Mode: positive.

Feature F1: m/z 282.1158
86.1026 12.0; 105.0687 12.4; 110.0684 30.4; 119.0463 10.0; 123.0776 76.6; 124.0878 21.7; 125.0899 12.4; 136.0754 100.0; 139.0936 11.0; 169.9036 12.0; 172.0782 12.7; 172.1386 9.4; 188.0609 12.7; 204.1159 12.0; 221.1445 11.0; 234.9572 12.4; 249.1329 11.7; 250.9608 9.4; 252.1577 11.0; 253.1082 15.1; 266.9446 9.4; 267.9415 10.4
By mass alone: 136.0754 C8H10NO+, 105.0687 C8H9+. Commonly read as 136.0754 (tyrosine immonium), though other structures fit. RT 0.7 min.

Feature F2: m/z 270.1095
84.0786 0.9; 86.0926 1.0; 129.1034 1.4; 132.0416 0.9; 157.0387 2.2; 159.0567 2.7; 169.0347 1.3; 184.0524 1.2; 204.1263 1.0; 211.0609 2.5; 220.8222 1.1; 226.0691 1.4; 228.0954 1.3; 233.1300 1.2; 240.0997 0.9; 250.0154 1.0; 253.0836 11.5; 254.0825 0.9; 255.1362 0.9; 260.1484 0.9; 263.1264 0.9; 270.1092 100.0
Tentative composition C14H17NNaO3+. Another ion of the same compound would help confirm this. RT 2.1 min.

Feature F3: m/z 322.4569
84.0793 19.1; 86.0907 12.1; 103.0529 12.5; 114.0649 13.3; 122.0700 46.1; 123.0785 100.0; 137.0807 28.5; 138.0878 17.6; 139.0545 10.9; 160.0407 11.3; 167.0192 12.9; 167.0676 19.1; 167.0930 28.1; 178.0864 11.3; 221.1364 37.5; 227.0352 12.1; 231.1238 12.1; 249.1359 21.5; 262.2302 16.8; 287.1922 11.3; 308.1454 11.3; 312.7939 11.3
By mass alone: 122.0700 C6H8N3+, 114.0649 C4H8N3O+, 103.0529 C8H7+. RT 2.1 min.

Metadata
Source: Homo sapiens
Acquired on: maXis
Extract: methanol-water (1:1)
Clinical group: healthy
Method: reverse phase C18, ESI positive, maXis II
Material: feces
Project: twin study
Keywords: fecal, NAFLD, twins
